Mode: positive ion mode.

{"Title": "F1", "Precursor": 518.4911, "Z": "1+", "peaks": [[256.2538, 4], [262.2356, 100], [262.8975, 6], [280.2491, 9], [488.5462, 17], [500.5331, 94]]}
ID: Ion formula C34H64NO2+; adduct and structure open. This scan alone may not settle the call. Much of the strong signal is not assigned to this ion. Retention 53.1 min.

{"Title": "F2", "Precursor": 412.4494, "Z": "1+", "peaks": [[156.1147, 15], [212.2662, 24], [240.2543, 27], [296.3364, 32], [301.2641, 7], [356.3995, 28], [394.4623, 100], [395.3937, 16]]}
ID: Ion formula C27H58NO+; adduct and structure open. This scan alone may not settle the call. Retention 53.4 min.

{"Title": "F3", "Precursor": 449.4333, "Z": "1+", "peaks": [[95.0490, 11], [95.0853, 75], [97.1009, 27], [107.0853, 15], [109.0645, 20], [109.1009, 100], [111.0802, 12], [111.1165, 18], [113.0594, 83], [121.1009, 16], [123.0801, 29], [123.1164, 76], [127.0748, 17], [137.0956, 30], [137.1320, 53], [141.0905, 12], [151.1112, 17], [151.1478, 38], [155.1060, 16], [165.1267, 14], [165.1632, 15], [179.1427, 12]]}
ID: Tentative formulas, best first: C30H57O2+, score 0.90. Assuming C30H57O2+: peaks explained: 179.1427 C12H19O+, 165.1632 C12H21+, 165.1267 C11H17O+, 155.1060 C9H15O2+, 151.1478 C11H19+, 151.1112 C10H15O+, 141.0905 C8H13O2+, 137.1320 C10H17+, 137.0956 C9H13O+, 127.0748 C7H11O2+, 123.1164 C9H15+, 123.0801 C8H11O+, 121.1009 C9H13+, 113.0594 C6H9O2+, 111.1165 C8H15+, 111.0802 C7H11O+, 109.1009 C8H13+, 109.0645 C7H9O+, 107.0853 C8H11+, 97.1009 C7H13+, 95.0853 C7H11+, 95.0490 C6H7O+. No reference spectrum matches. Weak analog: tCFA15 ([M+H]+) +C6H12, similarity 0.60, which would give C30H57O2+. Retention 53.4 min.

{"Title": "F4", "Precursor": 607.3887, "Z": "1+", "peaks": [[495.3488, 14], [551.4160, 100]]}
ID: Tentative composition C38H56O4P+. This scan alone may not settle the call. Much of the strong signal is not assigned to this ion. Retention 53.7 min.

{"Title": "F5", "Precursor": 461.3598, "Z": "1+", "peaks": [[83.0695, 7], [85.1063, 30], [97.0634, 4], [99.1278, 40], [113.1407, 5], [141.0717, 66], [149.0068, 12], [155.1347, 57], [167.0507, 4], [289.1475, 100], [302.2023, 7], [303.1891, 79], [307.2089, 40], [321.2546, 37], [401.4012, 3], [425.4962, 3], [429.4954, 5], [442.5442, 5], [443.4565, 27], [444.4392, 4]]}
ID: Ion formula C29H49O4+; adduct and structure open. This scan alone may not settle the call. Much of the strong signal is not assigned to this ion. Retention 54.0 min.

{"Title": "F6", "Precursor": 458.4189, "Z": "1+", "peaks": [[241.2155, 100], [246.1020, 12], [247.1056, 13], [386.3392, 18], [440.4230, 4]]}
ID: C27H56NO4+; most likely C27H52O4 as [M+NH4]+. No structure assigned. Class: Fatty Acyls. Retention 54.2 min.
Ranked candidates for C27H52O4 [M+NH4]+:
  0.30 2-dodecanoyloxypropyl dodecanoate, CCCCCCCCCCCC(=O)OCC(C)OC(=O)CCCCCCCCCCC
  0.07 3-dodecanoyloxypropyl dodecanoate, CCCCCCCCCCCC(=O)OCCCOC(=O)CCCCCCCCCCC
  0.63 something else
Fragment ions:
  241.2155 = C15H29O2+

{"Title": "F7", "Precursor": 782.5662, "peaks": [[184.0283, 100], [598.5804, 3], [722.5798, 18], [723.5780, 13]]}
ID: Probably PC 36:4, C44H80NO8P, as [M+H]+. Retention 54.3 min.
Fragment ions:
  184.0283 = C8H9O3P+•

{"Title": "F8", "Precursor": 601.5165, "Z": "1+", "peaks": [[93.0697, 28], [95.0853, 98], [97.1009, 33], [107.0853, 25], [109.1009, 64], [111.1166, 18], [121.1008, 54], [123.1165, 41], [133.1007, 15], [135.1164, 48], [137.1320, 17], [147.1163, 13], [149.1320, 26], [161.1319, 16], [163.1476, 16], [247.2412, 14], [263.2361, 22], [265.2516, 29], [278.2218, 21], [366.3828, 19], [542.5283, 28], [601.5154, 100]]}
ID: C39H69O4+; most likely C39H70O5 as [M+H-H2O]+. No structure assigned. Retention 54.4 min.
Fragment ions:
  93.0697 = C7H9+
  95.0853 = C7H11+
  97.1009 = C7H13+
  107.0853 = C8H11+
  109.1009 = C8H13+
  111.1166 = C8H15+
  121.1008 = C9H13+
  123.1165 = C9H15+
  133.1007 = C10H13+
  135.1164 = C10H15+
  137.1320 = C10H17+
  147.1163 = C11H15+
  149.1320 = C11H17+
  161.1319 = C12H17+
  163.1476 = C12H19+
  247.2412 = C18H31+
  263.2361 = C18H31O+
  265.2516 = C18H33O+
  601.5154 = C39H69O4+ (precursor)

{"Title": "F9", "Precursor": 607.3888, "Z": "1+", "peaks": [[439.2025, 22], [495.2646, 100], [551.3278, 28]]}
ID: C38H56O4P+; most likely C38H55O4P as [M+H]+. No structure assigned. Retention 54.7 min.
Ranked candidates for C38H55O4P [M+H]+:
  0.16 CC(C)(C)c1ccc(OP(=O)(Oc2ccc(C(C)(C)C)cc2C(C)(C)C)Oc2ccc(C(C)(C)C)cc2C(C)(C)C)cc1 (in silico)
  0.04 (2-tert-butylphenyl) bis(2,4-ditert-butylphenyl) phosphate, CC(C)(C)c1ccc(OP(=O)(Oc2ccccc2C(C)(C)C)Oc2ccc(C(C)(C)C)cc2C(C)(C)C)c(C(C)(C)C)c1
  0.80 something else
Fragment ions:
  439.2025 = C26H32O4P+ (loss of C12H24)
  495.2646 = C30H40O4P+ (loss of C8H16)
  551.3278 = C34H48O4P+ (loss of C4H8)

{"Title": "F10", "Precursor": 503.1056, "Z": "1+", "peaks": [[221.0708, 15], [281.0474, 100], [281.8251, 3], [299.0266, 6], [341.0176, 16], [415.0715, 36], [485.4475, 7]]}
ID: Likely siloxane background ion. This scan alone may not settle the call. Retention 54.9 min.

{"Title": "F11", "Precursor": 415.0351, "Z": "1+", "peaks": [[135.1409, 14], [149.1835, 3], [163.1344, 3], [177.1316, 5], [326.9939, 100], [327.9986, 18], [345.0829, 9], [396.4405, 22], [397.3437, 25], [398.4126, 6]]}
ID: Likely inorganic or metal-containing ion. This scan alone may not settle the call. Retention 54.9 min.

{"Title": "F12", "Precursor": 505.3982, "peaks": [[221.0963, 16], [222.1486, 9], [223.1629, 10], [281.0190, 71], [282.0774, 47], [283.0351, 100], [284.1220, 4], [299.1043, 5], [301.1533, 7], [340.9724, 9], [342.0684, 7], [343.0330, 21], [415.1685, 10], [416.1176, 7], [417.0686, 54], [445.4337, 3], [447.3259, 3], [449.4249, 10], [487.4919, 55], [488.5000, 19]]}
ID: Likely siloxane background ion. This scan alone may not settle the call. Retention 55.0 min.

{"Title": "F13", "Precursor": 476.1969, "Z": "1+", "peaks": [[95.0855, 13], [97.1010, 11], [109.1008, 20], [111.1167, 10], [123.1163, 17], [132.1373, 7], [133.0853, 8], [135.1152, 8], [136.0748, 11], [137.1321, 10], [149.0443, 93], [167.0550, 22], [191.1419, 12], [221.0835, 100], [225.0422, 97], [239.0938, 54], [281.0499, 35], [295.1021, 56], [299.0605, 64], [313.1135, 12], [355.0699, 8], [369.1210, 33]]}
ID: Low-mass fragments fit 137.1321 C10H17+, 132.1373 C7H18NO+, 123.1163 C9H15+, 111.1167 C8H15+, 109.1008 C8H13+, 97.1010 C7H13+, 95.0855 C7H11+. Formula: undetermined. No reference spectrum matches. Retention 55.1 min.

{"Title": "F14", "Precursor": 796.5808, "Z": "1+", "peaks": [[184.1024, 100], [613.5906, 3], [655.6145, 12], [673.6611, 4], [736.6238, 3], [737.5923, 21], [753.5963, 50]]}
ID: Tentative composition C45H83NO8P+. This scan alone may not settle the call. Retention 55.1 min.

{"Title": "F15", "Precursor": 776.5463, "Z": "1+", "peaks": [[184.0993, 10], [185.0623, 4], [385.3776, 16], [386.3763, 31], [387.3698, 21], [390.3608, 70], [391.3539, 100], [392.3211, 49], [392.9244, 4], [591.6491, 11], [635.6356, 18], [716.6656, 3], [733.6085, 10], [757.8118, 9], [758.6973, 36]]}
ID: Tentative composition C45H77NO7P+. What was isolated is the M+2 isotope of that ion. Retention 55.2 min.

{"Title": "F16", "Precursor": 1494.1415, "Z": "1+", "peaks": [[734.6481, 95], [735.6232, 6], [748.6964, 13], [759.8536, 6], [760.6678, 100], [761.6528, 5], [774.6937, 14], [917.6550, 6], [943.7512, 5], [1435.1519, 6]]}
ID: Tentative composition C80H164N2NaO16P2+. This ion alone may not settle the call. Much of the strong signal is not assigned to this ion. Retention 55.3 min.

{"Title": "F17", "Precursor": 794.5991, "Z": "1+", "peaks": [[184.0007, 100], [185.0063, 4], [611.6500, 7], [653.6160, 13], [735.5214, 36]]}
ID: Tentative composition C46H85NO7P+. This scan alone may not settle the call. Retention 55.3 min.
Fragment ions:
  184.0007 = C3H7NO6P+
  611.6500 = C44H83+ (loss of C2H2NO7P)

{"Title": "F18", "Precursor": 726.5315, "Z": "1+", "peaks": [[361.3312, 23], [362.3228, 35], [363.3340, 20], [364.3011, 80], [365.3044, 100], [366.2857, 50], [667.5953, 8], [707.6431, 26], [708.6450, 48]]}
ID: Tentative composition C41H75NO7P+. What was isolated is the M+2 isotope of that ion. Retention 55.3 min.

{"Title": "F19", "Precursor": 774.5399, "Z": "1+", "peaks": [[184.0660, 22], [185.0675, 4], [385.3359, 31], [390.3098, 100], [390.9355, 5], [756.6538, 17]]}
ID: Ion formula C45H77NO7P+; adduct and structure open. This scan alone may not settle the call. Retention 55.4 min.

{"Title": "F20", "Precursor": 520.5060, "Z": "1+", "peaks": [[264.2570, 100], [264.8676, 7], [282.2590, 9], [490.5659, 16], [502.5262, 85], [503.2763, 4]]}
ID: Ion formula C34H66NO2+; adduct and structure open. This scan alone may not settle the call. Much of the strong signal is not assigned to this ion. Retention 55.6 min.

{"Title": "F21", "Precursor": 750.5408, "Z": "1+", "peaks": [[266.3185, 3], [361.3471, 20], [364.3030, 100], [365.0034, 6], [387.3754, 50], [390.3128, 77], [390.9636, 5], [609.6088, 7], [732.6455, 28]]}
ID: Ion formula C43H77NO7P+; adduct and structure open. This scan alone may not settle the call. Retention 55.6 min.
Fragment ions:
  361.3471 = C25H45O+

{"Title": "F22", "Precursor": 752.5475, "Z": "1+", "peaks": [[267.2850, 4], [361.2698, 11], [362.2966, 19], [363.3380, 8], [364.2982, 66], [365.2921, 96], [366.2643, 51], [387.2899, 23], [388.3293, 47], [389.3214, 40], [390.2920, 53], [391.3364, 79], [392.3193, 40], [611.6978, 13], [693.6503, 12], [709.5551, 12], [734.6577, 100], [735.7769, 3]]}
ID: Tentative composition C43H77NO7P+. What was isolated is the M+2 isotope of that ion. Retention 55.7 min.

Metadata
Source: Homo sapiens
Mass spectrometer: LTQ Orbitrap Velos
Treatment: icMERS-CoV infection
Method: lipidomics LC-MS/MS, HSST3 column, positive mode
Material: primary lung fibroblasts
Time: 0 h
Study: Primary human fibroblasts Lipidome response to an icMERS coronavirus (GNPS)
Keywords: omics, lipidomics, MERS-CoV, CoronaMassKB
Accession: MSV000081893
